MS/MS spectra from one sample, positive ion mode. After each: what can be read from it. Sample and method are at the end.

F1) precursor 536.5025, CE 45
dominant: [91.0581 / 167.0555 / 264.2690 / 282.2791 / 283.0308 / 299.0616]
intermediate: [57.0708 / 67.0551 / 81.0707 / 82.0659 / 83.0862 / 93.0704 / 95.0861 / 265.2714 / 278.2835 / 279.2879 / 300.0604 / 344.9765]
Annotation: Ion formula probably C34H66NO3+. A better scan would help confirm this. Much of the strong signal is not assigned to this ion. Retention 8.1 min.

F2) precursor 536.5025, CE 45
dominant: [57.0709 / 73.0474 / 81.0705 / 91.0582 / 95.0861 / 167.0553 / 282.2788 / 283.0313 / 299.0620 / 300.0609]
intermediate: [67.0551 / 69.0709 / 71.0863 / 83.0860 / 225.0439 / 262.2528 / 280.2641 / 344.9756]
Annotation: Likely siloxane background ion. A better scan would help confirm this. Retention 7.4 min.

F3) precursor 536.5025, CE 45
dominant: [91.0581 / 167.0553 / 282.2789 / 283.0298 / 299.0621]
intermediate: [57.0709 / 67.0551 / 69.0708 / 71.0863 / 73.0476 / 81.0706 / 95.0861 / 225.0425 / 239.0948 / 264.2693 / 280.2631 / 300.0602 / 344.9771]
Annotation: Likely siloxane background ion. A better scan would help confirm this. Retention 7.5 min.

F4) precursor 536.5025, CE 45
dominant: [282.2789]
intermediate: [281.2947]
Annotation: C34H66NO3+; most likely C34H65NO3 as [M+H]+. No structure assigned. A better scan would help confirm this. Retention 7.9 min.
Peak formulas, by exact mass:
  282.2789 C18H36NO+

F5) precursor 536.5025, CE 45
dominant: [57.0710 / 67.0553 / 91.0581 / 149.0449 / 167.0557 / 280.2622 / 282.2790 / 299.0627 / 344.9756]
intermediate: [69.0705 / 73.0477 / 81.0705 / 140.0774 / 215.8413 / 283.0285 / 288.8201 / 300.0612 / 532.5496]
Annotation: Ion formula probably C34H66NO3+. The call may need more than this one scan. Much of the strong signal is not assigned to this ion. Retention 7.2 min.

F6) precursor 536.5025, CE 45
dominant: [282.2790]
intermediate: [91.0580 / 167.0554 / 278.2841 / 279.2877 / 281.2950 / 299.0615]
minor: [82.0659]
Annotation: C34H66NO3+; most likely C34H65NO3 as [M+H]+. No structure assigned. A better scan would help confirm this. Retention 8.0 min.
Peak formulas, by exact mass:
  282.2790 C18H36NO+
  278.2841 C19H36N+
  82.0659 C5H8N+

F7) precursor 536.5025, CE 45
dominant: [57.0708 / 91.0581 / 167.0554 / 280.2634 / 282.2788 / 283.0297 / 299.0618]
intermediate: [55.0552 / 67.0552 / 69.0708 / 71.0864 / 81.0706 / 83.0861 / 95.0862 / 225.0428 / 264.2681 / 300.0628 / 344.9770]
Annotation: Small ions: 83.0861 C6H11+. No formula scored well. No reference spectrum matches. Retention 7.3 min.

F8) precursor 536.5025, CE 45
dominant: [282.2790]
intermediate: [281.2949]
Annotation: C34H66NO3+; most likely C34H65NO3 as [M+H]+. No structure assigned. A better scan would help confirm this. Retention 7.9 min.
Peak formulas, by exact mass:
  282.2790 C18H36NO+

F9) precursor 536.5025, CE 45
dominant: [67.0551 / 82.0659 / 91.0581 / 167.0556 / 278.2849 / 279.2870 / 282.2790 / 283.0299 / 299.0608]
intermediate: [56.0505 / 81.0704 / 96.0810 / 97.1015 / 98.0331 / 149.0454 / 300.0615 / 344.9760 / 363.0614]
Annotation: C34H66NO3+; most likely C34H65NO3 as [M+H]+. No structure assigned. Much of the strong signal is not assigned to this ion. Retention 8.0 min.

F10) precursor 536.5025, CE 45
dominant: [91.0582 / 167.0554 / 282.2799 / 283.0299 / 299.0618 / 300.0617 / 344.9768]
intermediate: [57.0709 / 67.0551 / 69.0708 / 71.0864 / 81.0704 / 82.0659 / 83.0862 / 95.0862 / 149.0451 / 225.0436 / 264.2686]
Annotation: Likely siloxane background ion. A better scan would help confirm this. Retention 7.6 min.

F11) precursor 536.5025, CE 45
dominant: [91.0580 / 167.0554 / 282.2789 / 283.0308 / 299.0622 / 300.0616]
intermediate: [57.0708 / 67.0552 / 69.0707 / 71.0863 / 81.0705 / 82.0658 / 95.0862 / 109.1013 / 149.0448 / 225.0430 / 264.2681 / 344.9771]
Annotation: Likely siloxane background ion. A better scan would help confirm this. Retention 7.4 min.

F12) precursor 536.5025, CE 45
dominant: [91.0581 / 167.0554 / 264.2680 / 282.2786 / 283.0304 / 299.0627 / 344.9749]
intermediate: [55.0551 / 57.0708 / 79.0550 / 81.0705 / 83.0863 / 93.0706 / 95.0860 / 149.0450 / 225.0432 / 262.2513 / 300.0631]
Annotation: Likely siloxane background ion. A better scan would help confirm this. Retention 7.7 min.

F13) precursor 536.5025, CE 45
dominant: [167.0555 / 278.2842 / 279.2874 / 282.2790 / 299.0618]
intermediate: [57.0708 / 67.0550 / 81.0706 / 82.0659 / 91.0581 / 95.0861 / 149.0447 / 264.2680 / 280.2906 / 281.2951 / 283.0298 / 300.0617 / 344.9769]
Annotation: C34H66NO3+; most likely C34H65NO3 as [M+H]+. No structure assigned. Retention 8.0 min.
Peak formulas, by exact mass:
  282.2790 C18H36NO+
  278.2842 C19H36N+
  264.2680 C18H34N+
  95.0861 C7H11+
  82.0659 C5H8N+
  81.0706 C6H9+
  67.0550 C5H7+

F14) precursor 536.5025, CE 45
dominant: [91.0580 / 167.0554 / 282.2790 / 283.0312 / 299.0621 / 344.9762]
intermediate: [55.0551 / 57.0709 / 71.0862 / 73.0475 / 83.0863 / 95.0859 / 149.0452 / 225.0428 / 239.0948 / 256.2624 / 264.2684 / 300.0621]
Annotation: Likely siloxane background ion. A better scan would help confirm this. Retention 7.6 min.

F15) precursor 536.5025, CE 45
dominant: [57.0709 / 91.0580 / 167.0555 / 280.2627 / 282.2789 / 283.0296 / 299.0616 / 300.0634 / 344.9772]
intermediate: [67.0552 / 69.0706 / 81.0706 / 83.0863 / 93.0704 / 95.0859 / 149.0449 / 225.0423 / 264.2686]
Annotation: Small ions: 95.0859 C7H11+, 93.0704 C7H9+. No formula scored well. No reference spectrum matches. Retention 7.3 min.

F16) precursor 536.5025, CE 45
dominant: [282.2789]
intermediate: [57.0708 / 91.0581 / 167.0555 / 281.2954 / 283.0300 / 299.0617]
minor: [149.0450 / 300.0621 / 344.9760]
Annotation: Likely siloxane background ion. A better scan would help confirm this. Retention 7.7 min.

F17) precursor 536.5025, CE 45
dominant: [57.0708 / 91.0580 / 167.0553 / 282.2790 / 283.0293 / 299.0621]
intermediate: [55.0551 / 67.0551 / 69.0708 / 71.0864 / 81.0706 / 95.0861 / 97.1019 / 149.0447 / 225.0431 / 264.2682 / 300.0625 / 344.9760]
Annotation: Likely siloxane background ion. A better scan would help confirm this. Retention 7.5 min.

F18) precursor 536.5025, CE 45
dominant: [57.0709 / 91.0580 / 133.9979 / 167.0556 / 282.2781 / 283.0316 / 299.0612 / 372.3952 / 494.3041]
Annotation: Likely siloxane background ion. Retention 7.5 min.

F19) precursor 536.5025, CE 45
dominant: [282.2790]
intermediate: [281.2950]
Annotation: C34H66NO3+; most likely C34H65NO3 as [M+H]+. No structure assigned. A better scan would help confirm this. Retention 7.8 min.
Peak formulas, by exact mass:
  282.2790 C18H36NO+

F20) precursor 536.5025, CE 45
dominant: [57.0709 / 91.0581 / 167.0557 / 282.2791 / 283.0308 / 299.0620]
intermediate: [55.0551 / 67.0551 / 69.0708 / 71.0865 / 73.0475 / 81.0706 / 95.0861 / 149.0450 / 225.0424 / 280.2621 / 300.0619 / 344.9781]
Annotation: Likely siloxane background ion. A better scan would help confirm this. Retention 7.6 min.

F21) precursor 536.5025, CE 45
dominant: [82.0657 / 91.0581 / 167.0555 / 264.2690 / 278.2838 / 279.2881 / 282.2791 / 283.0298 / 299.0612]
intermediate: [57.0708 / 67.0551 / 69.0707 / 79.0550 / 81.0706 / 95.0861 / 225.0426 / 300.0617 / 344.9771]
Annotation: Ion formula probably C34H66NO3+. A better scan would help confirm this. Much of the strong signal is not assigned to this ion. Retention 8.1 min.

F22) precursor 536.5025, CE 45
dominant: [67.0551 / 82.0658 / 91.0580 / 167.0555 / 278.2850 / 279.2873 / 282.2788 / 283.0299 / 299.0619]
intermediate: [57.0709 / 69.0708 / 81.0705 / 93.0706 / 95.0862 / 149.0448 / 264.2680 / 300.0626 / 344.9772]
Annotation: Ion formula probably C34H66NO3+. A better scan would help confirm this. Much of the strong signal is not assigned to this ion. Retention 8.1 min.

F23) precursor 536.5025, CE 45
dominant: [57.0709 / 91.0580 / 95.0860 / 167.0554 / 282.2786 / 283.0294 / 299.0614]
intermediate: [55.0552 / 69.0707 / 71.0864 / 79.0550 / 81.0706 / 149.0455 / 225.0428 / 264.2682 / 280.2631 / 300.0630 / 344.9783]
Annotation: Likely siloxane background ion. A better scan would help confirm this. Retention 7.4 min.

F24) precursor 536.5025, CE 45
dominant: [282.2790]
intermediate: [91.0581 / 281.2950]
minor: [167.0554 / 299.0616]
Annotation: Likely siloxane background ion. A better scan would help confirm this. Retention 7.8 min.

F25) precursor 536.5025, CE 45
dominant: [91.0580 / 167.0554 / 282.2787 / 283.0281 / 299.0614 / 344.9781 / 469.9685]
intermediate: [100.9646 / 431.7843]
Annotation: Likely siloxane background ion. Retention 7.7 min.

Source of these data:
Organism or sample type: Homo sapiens
Mass spectrometer: Thermo LTQ XL
Study design: Lipidomic profiling of lung tissue from non-small cell lung cancer patients (adenocarcinoma and squamous cell carcinoma) to find discriminant lipids. Tumor tissue was compared with paired adjacent and distant normal tissue, with discovery and validation sets.
Preparation in this study: Tissue homogenized in 80% methanol, then dichloromethane/methanol (3:1) for lipids; dried extract. UPLC on C18 (50 x 2.1 mm, 1.7 um) with HRMS on Thermo LTQ XL, positive and negative modes.
Sample: material: lung tissue; chromatography: Reversed phase; ACQUITY UPLC BEH C18 (50 x 2.1mm,1.7um)
Data set: Tissue Lipidomic Profiling for Detection of Non-Small Cell Lung Cancer
